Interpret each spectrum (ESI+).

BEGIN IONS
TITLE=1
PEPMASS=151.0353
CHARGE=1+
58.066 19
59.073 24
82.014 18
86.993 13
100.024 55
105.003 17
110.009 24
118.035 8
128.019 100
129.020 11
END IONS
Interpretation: Probably not a sample metabolite as such: magnesium adduct ion, MgC5H7N2O2+. A better scan would help confirm this. (p = 0.77). Retention time: 4.1 min.

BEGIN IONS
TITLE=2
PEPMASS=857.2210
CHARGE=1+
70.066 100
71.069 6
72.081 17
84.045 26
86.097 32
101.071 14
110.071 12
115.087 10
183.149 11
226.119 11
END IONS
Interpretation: Fragments with one fitting formula: 115.087 C5H11N2O+, 110.071 C5H8N3+, 101.071 C4H9N2O+, 86.097 C5H12N+, 84.045 C4H6NO+, 72.081 C4H10N+, 70.066 C4H8N+. Possible markers: 86.097 (leucine or isoleucine immonium), 84.045 (glutamate or glutamine fragment), 70.066 (proline immonium). Retention time: 4.1 min.

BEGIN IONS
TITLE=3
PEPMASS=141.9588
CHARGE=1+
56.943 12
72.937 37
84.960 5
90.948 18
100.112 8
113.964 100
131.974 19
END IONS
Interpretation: Reads as inorganic or metal-containing ion. (p = 0.80). Retention time: 4.1 min.

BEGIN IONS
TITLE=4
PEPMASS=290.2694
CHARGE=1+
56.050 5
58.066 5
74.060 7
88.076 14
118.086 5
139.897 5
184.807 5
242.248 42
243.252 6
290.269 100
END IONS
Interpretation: Tentatively N,N-bis(2-hydroxyethyl)dodecan-1-amine oxide, CCCCCCCCCCCC[N+]([O-])(CCO)CCO or a related isomer (C16H35NO3, [M+H]+). Likely class: Organonitrogen compounds. (p = 0.59). Retention time: 4.1 min.
Assigned peaks: m/z 56.050 C3H6N+; m/z 58.066 C3H8N+; m/z 74.060 C3H8NO+; m/z 88.076 C4H10NO+; m/z 118.086 C5H12NO2+; m/z 242.248 C15H32NO+; m/z 290.269 C16H36NO3+ precursor
Possible structures for C16H35NO3 [M+H]+ (probability): N,N-bis(2-hydroxyethyl)dodecan-1-amine oxide, CCCCCCCCCCCC[N+]([O-])(CCO)CCO, p=59%; something else, p=41%

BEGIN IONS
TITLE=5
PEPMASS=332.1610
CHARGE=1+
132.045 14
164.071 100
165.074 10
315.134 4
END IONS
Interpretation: Likely COC(=O)Nc1ccc(Cc2ccc(NC(=O)OC)cc2)cc1 (C17H18N2O4, [M+NH4]+). (p = 0.80). Retention time: 4.2 min.
Assigned peaks: m/z 132.045 C8H6NO+; m/z 164.071 C9H10NO2+ (piece *Cc1ccc(NC(=O)OC)cc1); m/z 315.134 C17H19N2O4+
Possible structures for C17H18N2O4 [M+NH4]+ (probability): COC(=O)Nc1ccc(Cc2ccc(NC(=O)OC)cc2)cc1, p=80%; something else, p=20%

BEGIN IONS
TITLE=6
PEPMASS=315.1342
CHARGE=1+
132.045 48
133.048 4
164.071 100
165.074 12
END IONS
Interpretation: Likely COC(=O)Nc1ccc(Cc2ccc(NC(=O)OC)cc2)cc1 (C17H18N2O4, [M+H]+). Likely class: Benzene and substituted derivatives. (p = 0.74). Retention time: 4.2 min.
Assigned peaks: m/z 132.045 C8H6NO+; m/z 164.071 C9H10NO2+ (piece *Cc1ccc(NC(=O)OC)cc1)
Possible structures for C17H18N2O4 [M+H]+ (probability): COC(=O)Nc1ccc(Cc2ccc(NC(=O)OC)cc2)cc1, p=74%; something else, p=26%

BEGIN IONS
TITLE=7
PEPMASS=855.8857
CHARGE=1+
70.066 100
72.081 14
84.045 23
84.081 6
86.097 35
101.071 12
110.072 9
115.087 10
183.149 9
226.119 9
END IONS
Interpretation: Fragments with one fitting formula: 115.087 C5H11N2O+, 110.072 C5H8N3+, 101.071 C4H9N2O+, 86.097 C5H12N+, 84.081 C5H10N+, 84.045 C4H6NO+, 72.081 C4H10N+, 70.066 C4H8N+. Possible markers: 86.097 (leucine or isoleucine immonium), 84.045 (glutamate or glutamine fragment), 70.066 (proline immonium). Retention time: 4.2 min.

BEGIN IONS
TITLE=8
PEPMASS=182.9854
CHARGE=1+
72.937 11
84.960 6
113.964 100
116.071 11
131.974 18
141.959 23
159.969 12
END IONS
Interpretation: Reads as inorganic or metal-containing ion. (p = 0.80). Retention time: 4.2 min.

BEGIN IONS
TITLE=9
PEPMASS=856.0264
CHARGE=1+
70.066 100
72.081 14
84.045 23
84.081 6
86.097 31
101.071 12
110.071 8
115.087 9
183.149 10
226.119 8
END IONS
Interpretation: Fragments with one fitting formula: 115.087 C5H11N2O+, 110.071 C5H8N3+, 101.071 C4H9N2O+, 86.097 C5H12N+, 84.081 C5H10N+, 84.045 C4H6NO+, 72.081 C4H10N+, 70.066 C4H8N+. Possible markers: 86.097 (leucine or isoleucine immonium), 84.045 (glutamate or glutamine fragment), 70.066 (proline immonium). Retention time: 4.2 min.

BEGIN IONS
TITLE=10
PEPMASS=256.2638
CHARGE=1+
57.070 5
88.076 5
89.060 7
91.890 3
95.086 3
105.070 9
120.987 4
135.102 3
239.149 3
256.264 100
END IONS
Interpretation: Tentative composition C16H34NO+. Retention time: 4.3 min.

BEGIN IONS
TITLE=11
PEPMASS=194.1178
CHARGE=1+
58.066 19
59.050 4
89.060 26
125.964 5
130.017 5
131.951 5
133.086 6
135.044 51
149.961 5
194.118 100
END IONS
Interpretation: Tentative composition C11H16NO2+. (p = 0.66). Retention time: 4.3 min.
Assigned peaks: m/z 58.066 C3H8N+; m/z 59.050 C3H7O+; m/z 135.044 C8H7O2+; m/z 194.118 C11H16NO2+ precursor
Possible structures for C11H16NO2 [M]+ (probability): (3-carboxyphenyl)methyl-trimethylazanium, C[N+](C)(C)Cc1cccc(C(=O)O)c1, p=42%; (4-carboxyphenyl)methyl-trimethylazanium, C[N+](C)(C)Cc1ccc(C(=O)O)cc1, p=5%; something else, p=53%

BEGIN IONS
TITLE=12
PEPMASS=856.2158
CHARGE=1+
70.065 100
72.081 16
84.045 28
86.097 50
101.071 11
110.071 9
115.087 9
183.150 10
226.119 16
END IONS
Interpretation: Fragments with one fitting formula: 115.087 C5H11N2O+, 110.071 C5H8N3+, 101.071 C4H9N2O+, 86.097 C5H12N+, 84.045 C4H6NO+, 72.081 C4H10N+, 70.065 C4H8N+. Possible markers: 86.097 (leucine or isoleucine immonium), 84.045 (glutamate or glutamine fragment), 70.065 (proline immonium). Retention time: 4.3 min.

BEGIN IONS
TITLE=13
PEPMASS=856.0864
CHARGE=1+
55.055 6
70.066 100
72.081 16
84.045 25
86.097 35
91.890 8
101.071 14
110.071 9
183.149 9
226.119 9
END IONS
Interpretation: Fragments with one fitting formula: 110.071 C5H8N3+, 101.071 C4H9N2O+, 86.097 C5H12N+, 84.045 C4H6NO+, 72.081 C4H10N+, 70.066 C4H8N+, 55.055 C4H7+. Possible markers: 86.097 (leucine or isoleucine immonium), 84.045 (glutamate or glutamine fragment), 70.066 (proline immonium). Retention time: 4.4 min.

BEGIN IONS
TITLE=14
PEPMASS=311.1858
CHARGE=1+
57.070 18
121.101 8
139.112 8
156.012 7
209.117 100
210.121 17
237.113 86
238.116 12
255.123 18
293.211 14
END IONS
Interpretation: Likely formula C17H26O5 ([M+H]+, ion C17H27O5+). A better scan would help confirm this. (p = 0.82). Retention time: 4.4 min.
Assigned peaks: m/z 57.070 C4H9+; m/z 121.101 C9H13+; m/z 139.112 C9H15O+; m/z 209.117 C12H17O3+; m/z 237.113 C13H17O4+; m/z 255.123 C13H19O5+

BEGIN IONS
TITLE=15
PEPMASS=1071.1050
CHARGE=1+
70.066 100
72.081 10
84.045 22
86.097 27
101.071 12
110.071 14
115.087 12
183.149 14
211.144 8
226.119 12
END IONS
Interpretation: Fragments with one fitting formula: 115.087 C5H11N2O+, 110.071 C5H8N3+, 101.071 C4H9N2O+, 86.097 C5H12N+, 84.045 C4H6NO+, 72.081 C4H10N+, 70.066 C4H8N+. Possible markers: 86.097 (leucine or isoleucine immonium), 84.045 (glutamate or glutamine fragment), 70.066 (proline immonium). Retention time: 4.4 min.

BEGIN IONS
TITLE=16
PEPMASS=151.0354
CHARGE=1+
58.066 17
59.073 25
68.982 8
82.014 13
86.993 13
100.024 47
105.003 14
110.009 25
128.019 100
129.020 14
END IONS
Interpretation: Probably not a sample metabolite as such: magnesium adduct ion, MgC5H7N2O2+. A better scan would help confirm this. (p = 0.77). Retention time: 4.4 min.

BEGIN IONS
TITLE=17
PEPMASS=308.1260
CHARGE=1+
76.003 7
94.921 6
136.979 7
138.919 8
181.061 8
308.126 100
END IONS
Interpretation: Tentative composition C17H19NNaO3+. Retention time: 4.4 min.

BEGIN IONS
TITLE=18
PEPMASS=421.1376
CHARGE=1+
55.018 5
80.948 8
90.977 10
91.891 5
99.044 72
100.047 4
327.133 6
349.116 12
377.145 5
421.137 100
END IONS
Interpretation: Fragments with one fitting formula: 99.044 C5H7O2+, 55.018 C3H3O+. Retention time: 4.5 min.

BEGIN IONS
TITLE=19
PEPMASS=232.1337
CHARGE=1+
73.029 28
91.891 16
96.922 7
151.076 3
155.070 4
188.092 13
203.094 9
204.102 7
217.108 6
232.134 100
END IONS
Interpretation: Best structure, with high confidence: 7-Diethylamino-4-methylcoumarin, CCN(CC)c1ccc2c(C)cc(=O)oc2c1 (C14H17NO2, [M+H]+). Retention time: 4.5 min.

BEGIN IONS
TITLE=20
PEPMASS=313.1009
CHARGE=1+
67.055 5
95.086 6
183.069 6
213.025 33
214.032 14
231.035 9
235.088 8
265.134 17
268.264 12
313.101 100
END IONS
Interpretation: Tentative formulas, best first: C17H17N2O2S+ (56% of fragment height). The first would be C17H16N2O2S as [M+H]+. Under C17H17N2O2S+: assigned ions: 265.134 C17H17N2O+, 235.088 C15H11N2O+, 214.032 C12H8NOS+, 95.086 C7H11+, 67.055 C5H7+. Retention time: 4.5 min.

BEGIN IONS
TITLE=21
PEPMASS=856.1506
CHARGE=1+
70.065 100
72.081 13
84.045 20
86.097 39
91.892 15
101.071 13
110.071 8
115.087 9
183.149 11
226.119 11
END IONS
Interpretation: Fragments with one fitting formula: 115.087 C5H11N2O+, 110.071 C5H8N3+, 101.071 C4H9N2O+, 86.097 C5H12N+, 84.045 C4H6NO+, 72.081 C4H10N+, 70.065 C4H8N+. Possible markers: 86.097 (leucine or isoleucine immonium), 84.045 (glutamate or glutamine fragment), 70.065 (proline immonium). Retention time: 4.5 min.

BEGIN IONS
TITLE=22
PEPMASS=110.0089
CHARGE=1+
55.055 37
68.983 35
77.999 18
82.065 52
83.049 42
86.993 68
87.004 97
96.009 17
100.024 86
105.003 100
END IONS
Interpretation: Probably not a sample metabolite as such: magnesium adduct ion, MgC3H4NO2+. (p = 0.96). Retention time: 4.5 min.

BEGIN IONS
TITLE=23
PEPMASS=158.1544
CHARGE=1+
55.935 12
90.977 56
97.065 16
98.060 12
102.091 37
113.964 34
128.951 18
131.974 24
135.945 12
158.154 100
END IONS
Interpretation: The ion is C9H20NO+. A better scan would help confirm this. Some main peaks are unassigned, so the spectrum may be mixed. Retention time: 4.5 min.

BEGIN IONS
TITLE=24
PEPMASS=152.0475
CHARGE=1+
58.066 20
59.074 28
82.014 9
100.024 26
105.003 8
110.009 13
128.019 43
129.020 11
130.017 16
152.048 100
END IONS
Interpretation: Tentative composition C6H11KNO+. Another ion of the same compound would help confirm this. Retention time: 4.6 min.

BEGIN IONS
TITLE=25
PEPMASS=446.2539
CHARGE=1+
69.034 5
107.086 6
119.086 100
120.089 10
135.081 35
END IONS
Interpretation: Likely formula C25H32O6 ([M+NH4]+, ion C25H36NO6+). (p = 0.90). Retention time: 4.6 min.
Assigned peaks: m/z 69.034 C4H5O+; m/z 107.086 C8H11+; m/z 119.086 C9H11+; m/z 135.081 C9H11O+
Possible structures for C25H32O6 [M+NH4]+ (probability): Cc1ccc(C2OC(C(O)CO)C3OC(c4ccc(C)c(C)c4)OC(C)C3O2)cc1C, p=13%; Cc1ccc(C2OC3COC(c4ccc(C(C)C)cc4)OC3C(C(O)CO)O2)cc1C, p=9%; Cc1ccc(C2OCC3OC(c4ccc(C(C)C)cc4)OC(C(O)CO)C3O2)cc1C, p=5%; something else, p=73%

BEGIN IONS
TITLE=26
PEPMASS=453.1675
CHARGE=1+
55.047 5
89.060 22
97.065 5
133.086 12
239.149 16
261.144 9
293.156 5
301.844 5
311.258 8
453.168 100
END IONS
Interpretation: Fragments with one fitting formula: 133.086 C6H13O3+, 97.065 C6H9O+, 89.060 C4H9O2+. Possible markers: 133.086 (polyethylene glycol unit), 89.060 (polyethylene glycol unit). Tentative formulas, best first: C19H30N2NaO7S+ (57% of fragment height). Retention time: 4.6 min.

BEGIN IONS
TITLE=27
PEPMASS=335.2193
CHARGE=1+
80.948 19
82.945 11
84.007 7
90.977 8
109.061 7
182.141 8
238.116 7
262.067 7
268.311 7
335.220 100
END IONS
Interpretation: Tentative composition C18H32NaO4+. Another ion of the same compound would help confirm this. Retention time: 4.6 min.

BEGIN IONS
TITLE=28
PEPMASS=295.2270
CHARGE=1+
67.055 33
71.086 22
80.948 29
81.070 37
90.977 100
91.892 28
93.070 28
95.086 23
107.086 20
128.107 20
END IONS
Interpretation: The ion is C18H31O3+. (p = 1.00). Retention time: 4.7 min.
Assigned peaks: m/z 67.055 C5H7+; m/z 71.086 C5H11+; m/z 81.070 C6H9+; m/z 93.070 C7H9+; m/z 95.086 C7H11+; m/z 107.086 C8H11+

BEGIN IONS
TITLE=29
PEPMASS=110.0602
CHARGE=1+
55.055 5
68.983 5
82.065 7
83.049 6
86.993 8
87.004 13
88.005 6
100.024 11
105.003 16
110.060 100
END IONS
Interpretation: Tentative composition C6H8NO+. A better scan would help confirm this. Retention time: 4.7 min.

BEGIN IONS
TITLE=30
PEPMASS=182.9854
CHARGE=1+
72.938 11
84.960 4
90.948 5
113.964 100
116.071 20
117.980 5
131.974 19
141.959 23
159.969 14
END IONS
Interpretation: Reads as inorganic or metal-containing ion. (p = 0.80). Retention time: 4.8 min.

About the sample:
Sample origin: Homo sapiens
Instrument: Q Exactive
Study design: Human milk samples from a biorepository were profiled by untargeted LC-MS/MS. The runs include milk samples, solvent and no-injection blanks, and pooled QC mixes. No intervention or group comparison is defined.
This injection: material: human milk
Keywords: Human milk, Breastmilk
